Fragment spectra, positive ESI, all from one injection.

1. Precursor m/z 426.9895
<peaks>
120.964 <10>
136.062 <100>
155.974 <8>
167.963 <8>
167.995 <9> CH9NNaO3P2+
184.057 <6>
184.978 <8>
200.928 <9>
200.936 <8> C2H3O7P2+
249.044 <14>
249.051 <11>
329.008 <11> C8H13NO9P2+•
329.016 <12> C9H11N2NaO8P+
347.027 <12> C9H13N2NaO9P+
</peaks>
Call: [M+Na]+ of C9H14N2O12P2; best candidate, uncertain: Uridine 5'-diphosphate, O=c1ccn(C2OC(COP(=O)(O)OP(=O)(O)O)C(O)C2O)c(=O)[nH]1. This scan alone may not settle the call. (p = 0.54). It comes off at 1.6 min. Energy setting: 15.
Structure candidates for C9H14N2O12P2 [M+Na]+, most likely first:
  Uridine 5'-diphosphate, O=c1ccn(C2OC(COP(=O)(O)OP(=O)(O)O)C(O)C2O)c(=O)[nH]1 (54%)
  O=c1ccn(C2OC(COP(=O)(O)O)C(OP(=O)(O)O)C2O)c(=O)[nH]1 (3%)
  not listed (43%)

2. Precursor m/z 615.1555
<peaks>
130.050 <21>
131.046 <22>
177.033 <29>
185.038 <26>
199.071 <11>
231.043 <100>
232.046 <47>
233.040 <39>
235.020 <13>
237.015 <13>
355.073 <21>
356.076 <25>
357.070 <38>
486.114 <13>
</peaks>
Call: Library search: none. No formula scored well. Mass differences fit C5H7NO3 to 486.114. By mass alone: 130.050 C5H8NO3+. It comes off at 2.0 min. Energy setting: 15.

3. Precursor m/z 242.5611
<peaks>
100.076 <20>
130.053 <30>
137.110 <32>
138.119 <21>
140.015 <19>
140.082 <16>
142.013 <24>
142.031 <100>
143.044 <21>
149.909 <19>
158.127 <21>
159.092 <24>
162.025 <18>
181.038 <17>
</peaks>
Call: Reads as multiply charged ion. This ion alone may not settle the call. (p = 0.90) The spectrum may be mixed. It comes off at 2.0 min. Energy setting: 15.

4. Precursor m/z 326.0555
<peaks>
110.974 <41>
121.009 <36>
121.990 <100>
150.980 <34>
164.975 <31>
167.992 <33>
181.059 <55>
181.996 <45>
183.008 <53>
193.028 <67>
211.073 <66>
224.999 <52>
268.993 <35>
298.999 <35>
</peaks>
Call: Reads as multiply charged ion. This ion alone may not settle the call. (p = 0.90). It comes off at 2.2 min. Energy setting: 15.

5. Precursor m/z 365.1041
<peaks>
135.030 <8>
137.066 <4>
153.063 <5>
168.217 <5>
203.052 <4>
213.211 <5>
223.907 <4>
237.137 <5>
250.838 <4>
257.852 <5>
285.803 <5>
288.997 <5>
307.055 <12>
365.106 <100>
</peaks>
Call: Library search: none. No formula scored well. By mass alone: 135.030 C5H3N4O+. It comes off at 2.2 min. Energy setting: 15.

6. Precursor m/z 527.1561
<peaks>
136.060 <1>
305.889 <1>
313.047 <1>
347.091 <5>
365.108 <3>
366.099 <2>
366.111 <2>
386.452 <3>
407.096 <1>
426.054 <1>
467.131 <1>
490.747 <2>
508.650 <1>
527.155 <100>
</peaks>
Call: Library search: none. No formula scored well. Mass differences fit C6H10O5 to 365.108. It comes off at 2.3 min. Energy setting: 15.

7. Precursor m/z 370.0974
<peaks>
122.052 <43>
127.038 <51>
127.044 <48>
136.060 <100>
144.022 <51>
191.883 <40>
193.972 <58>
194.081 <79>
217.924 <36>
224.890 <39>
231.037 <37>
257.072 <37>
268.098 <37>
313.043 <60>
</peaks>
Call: Reads as multiply charged ion. This ion alone may not settle the call. (p = 0.90). It comes off at 2.4 min. Energy setting: 15.

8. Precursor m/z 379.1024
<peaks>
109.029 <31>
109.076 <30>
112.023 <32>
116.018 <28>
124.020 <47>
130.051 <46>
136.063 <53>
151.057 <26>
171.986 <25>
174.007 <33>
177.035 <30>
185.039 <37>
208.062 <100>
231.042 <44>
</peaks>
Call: Reads as multiply charged ion. This ion alone may not settle the call. (p = 0.90). It comes off at 2.5 min. Energy setting: 15.

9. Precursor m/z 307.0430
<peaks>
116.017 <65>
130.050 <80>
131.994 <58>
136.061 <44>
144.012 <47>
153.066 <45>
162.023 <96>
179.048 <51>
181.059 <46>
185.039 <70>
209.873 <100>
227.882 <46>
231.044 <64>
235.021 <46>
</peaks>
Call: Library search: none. No formula scored well. By mass alone: 153.066 C7H9N2O2+, 130.050 C5H8NO3+. It comes off at 2.5 min. Energy setting: 15.

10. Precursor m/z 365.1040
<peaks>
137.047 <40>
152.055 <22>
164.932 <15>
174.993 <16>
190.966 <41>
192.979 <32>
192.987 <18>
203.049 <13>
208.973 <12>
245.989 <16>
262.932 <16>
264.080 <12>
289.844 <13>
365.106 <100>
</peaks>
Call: Ion formula probably C12H22NaO11+. This scan alone may not settle the call. Some main peaks are unassigned, so the spectrum may be mixed. It comes off at 2.6 min. Energy setting: 15.

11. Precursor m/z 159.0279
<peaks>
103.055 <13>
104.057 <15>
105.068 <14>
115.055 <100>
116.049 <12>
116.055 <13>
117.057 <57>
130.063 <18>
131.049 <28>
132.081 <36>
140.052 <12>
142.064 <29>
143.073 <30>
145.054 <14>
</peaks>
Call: Ion formula probably C6H7O5+. This scan alone may not settle the call. Some main peaks are unassigned, so the spectrum may be mixed. It comes off at 2.7 min. Energy setting: 15.

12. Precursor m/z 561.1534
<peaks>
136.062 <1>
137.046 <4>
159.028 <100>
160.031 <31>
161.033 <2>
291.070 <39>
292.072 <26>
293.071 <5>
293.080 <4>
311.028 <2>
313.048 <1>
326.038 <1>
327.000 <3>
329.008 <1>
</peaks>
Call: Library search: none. No formula scored well. It comes off at 2.7 min. Energy setting: 15.

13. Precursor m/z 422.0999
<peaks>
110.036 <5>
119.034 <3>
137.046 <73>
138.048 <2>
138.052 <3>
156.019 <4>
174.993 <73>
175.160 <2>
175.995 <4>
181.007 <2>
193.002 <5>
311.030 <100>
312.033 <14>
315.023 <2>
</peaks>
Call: Reads as multiply charged ion. This ion alone may not settle the call. (p = 0.90). It comes off at 2.8 min. Energy setting: 15.

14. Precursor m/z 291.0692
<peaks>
159.028 <100> C5H4N4NaO+
160.030 <7>
</peaks>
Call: [M+Na]+ of C10H12N4O5; best candidate, uncertain: Inosine, O=c1nc[nH]c2c1ncn2C1OC(CO)C(O)C1O. (p = 0.65). It comes off at 2.9 min. Energy setting: 15.
Structure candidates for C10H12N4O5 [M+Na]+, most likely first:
  Inosine, O=c1nc[nH]c2c1ncn2C1OC(CO)C(O)C1O (65%)
  not listed (35%)

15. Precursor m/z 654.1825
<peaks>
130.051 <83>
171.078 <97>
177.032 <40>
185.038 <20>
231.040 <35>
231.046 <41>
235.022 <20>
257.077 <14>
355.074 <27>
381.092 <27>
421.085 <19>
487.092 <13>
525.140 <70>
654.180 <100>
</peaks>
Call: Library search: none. No formula scored well. By mass alone: 130.051 C5H8NO3+. It comes off at 2.9 min. Energy setting: 15.

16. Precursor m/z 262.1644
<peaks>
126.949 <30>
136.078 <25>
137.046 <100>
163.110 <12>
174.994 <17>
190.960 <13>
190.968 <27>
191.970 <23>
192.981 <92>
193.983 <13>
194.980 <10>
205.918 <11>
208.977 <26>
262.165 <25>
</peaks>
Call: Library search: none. No formula scored well. It comes off at 3.0 min. Energy setting: 15.

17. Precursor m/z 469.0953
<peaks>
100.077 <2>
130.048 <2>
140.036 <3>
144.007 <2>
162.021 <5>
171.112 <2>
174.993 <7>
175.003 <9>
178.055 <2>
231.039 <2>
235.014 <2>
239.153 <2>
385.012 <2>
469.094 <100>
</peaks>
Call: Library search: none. No formula scored well. It comes off at 3.2 min. Energy setting: 15.

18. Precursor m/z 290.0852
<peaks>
116.052 <15>
119.051 <100>
120.083 <32>
136.075 <18> C8H10NO+
147.044 <84>
159.022 <16>
159.027 <90> C5H4N4NaO+
160.033 <25>
161.033 <73> C6H6N2NaO2+
164.083 <23> C8H10N3O+
175.007 <15>
204.099 <38> C8H13N4NaO+•
212.869 <15>
273.055 <14>
</peaks>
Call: Composition C10H13N5NaO4+; not identified further. This ion alone may not settle the call. (p = 0.98). It comes off at 3.2 min. Energy setting: 15.

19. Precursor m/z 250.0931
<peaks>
119.036 <18> C5H3N4+
120.037 <1>
136.062 <100> C5H6N5+
137.058 <1>
137.066 <6>
137.071 <1>
158.027 <2>
</peaks>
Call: Ion formula probably C10H12N5O3+. This ion alone may not settle the call. (p = 0.75). It comes off at 3.2 min. Energy setting: 15.

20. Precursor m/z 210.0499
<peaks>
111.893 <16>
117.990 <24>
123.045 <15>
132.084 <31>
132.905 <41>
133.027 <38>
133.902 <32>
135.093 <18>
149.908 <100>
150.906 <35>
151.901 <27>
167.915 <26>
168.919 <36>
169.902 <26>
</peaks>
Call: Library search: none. No formula scored well. It comes off at 3.3 min. Energy setting: 15.

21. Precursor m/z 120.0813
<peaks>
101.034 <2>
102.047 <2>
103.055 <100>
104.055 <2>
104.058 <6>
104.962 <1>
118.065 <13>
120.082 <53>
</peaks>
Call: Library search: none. No formula scored well. Mass differences fit NH3 to 103.055. By mass alone: 118.065 C8H8N+, 103.055 C8H7+. It comes off at 3.3 min. Energy setting: 15.

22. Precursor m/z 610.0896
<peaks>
136.062 <23> C5H6N5+
200.933 <78>
216.987 <47>
231.041 <15>
231.046 <10>
250.094 <100>
251.098 <14>
296.953 <70>
314.963 <17>
355.073 <15>
361.007 <10>
370.050 <14>
450.017 <36>
610.089 <24> precursor
</peaks>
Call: [M+Na]+ of C17H27N5O14P2; a weak lead is CCOC1OC(COP(=O)(O)OP(=O)(O)OCC2OC(n3cnc4c(N)ncnc43)C(O)C2O)C(O)C1O or something close to it. (p = 0.55). It comes off at 3.3 min. Energy setting: 15.
Structure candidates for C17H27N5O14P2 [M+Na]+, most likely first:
  CCOC1OC(COP(=O)(O)OP(=O)(O)OCC2OC(n3cnc4c(N)ncnc43)C(O)C2O)C(O)C1O (55%)
  Nc1ncnc2c1ncn2C1OC(COP(=O)(O)OP(=O)(O)OC2CC(CO)C(O)C(O)C2O)C(O)C1O (9%)
  not listed (36%)

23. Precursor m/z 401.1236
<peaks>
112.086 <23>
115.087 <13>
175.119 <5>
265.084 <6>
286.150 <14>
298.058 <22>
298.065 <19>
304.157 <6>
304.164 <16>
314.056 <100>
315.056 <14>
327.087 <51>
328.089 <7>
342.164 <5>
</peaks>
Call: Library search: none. No formula scored well. By mass alone: 115.087 C5H11N2O+, 112.086 C5H10N3+. It comes off at 3.4 min. Energy setting: 15.

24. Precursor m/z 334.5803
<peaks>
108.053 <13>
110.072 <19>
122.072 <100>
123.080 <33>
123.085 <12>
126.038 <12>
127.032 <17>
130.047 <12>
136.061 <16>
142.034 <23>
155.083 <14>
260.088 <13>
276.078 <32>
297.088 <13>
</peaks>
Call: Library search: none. No formula scored well. The spectrum may be mixed. It comes off at 3.5 min. Energy setting: 15.

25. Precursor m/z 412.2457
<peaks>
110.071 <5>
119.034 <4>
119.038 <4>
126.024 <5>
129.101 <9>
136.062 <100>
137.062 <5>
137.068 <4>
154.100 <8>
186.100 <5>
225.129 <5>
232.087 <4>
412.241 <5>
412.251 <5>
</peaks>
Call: Reads as multiply charged ion. This ion alone may not settle the call. (p = 0.90) The spectrum may be mixed. It comes off at 3.5 min. Energy setting: 15.

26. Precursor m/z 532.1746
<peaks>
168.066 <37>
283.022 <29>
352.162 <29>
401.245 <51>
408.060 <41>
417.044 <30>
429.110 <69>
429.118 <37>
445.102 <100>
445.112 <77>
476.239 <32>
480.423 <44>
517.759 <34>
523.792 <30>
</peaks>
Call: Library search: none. No formula scored well. By mass alone: 168.066 C8H10NO3+. It comes off at 3.5 min. Energy setting: 15.

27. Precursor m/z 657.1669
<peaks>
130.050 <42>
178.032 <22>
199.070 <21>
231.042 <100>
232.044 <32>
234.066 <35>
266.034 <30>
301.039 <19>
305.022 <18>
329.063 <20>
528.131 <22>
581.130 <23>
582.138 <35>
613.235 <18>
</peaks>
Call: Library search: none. No formula scored well. Mass differences fit C2H5NO2 to 582.138. By mass alone: 130.050 C5H8NO3+. It comes off at 3.6 min. Energy setting: 15.

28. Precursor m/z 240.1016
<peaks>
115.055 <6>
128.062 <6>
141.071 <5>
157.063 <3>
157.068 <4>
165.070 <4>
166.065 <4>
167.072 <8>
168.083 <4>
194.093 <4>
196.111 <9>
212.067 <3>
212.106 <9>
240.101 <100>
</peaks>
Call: Probably not a sample metabolite as such: calcium adduct ion, CaC9H18N3O2+. (p = 0.54). It comes off at 3.7 min. Energy setting: 15.

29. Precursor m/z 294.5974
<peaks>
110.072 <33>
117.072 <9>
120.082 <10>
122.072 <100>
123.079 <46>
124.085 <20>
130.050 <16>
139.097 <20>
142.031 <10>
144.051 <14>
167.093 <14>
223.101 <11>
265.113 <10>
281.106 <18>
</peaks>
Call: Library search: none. No formula scored well. It comes off at 3.7 min. Energy setting: 15.

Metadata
Instrument: Waters SYNAPT G2-S
